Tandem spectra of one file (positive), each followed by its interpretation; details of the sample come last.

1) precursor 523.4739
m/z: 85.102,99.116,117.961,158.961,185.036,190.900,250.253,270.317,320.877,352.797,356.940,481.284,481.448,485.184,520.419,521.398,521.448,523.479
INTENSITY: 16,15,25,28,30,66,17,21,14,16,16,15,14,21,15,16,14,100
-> Best ion formula, uncertain: C33H63O4+. Another ion of the same compound would help confirm this. Eluted at 9.4 min.

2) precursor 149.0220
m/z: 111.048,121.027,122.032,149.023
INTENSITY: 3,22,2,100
ion: -,C7H5O2+ loss of CO,-,C8H5O3+ precursor
-> Best ion formula, uncertain: C8H5O3+. Eluted at 8.2 min.

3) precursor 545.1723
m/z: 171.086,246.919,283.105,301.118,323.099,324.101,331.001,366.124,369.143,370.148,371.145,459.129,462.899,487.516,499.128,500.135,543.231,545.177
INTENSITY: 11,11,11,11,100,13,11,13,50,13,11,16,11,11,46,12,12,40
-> Mass differences fit C2H6O to 499.128, C6H8O6 to 369.143. Eluted at 3.3 min.

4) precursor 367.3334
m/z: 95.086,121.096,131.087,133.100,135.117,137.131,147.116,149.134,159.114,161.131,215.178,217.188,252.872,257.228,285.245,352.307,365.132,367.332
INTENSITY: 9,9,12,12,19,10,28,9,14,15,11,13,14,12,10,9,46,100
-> Small ions: 149.134 C11H17+, 135.117 C10H15+, 131.087 C10H11+, 121.096 C4H13N2O2+, 95.086 C7H11+. Eluted at 8.9 min.

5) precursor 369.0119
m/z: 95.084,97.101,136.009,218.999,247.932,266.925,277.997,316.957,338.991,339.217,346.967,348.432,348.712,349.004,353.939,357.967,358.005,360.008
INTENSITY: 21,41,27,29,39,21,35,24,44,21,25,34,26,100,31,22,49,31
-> Mass differences fit HF to 349.004. Small ions: 97.101 C7H13+. Eluted at 4.8 min.

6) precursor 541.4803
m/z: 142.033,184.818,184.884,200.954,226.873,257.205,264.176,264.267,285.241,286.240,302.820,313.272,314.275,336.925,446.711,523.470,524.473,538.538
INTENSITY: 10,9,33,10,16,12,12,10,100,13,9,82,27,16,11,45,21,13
ion: -,-,-,-,-,-,-,-,C17H33O3+,-,-,C19H37O3+,-,-,-,C33H63O4+ loss of H2O,-,-
-> C33H65O5+; most likely C33H64O5 as [M+H]+. No structure assigned. Class: Glycerolipids. Eluted at 8.9 min.

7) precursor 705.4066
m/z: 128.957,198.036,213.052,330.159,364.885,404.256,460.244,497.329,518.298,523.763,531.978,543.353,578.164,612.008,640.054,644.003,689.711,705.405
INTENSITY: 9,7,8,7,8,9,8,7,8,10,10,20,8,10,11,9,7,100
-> Mass differences fit C6H10O5 to 543.353. Eluted at 6.2 min.

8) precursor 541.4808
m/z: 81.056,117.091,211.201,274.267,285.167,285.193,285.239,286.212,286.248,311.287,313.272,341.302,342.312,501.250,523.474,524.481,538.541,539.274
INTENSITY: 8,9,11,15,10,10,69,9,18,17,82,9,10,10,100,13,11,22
ion: -,C6H13O2+,-,-,-,-,-,-,-,-,C19H37O3+,C21H41O3+,-,-,C33H63O4+ loss of H2O,-,-,-
-> C33H65O5+; most likely C33H64O5 as [M+H]+. No structure assigned. Eluted at 9.4 min.

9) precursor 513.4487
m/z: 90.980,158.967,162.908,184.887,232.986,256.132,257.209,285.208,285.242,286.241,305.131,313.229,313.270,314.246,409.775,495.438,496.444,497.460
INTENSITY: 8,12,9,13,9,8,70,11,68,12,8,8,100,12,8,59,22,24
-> Best ion formula, uncertain: C31H61O5+. Eluted at 8.9 min.

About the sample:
Species: Homo sapiens
Instrument: impact
Study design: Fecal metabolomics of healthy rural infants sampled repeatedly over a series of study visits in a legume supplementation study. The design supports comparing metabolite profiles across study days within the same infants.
Clinical group: healthy
Method: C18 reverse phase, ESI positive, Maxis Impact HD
Extract: ethanol-water (9:1)
Material: feces
Time: day 2
Dataset: Malawi Legume Study
Repository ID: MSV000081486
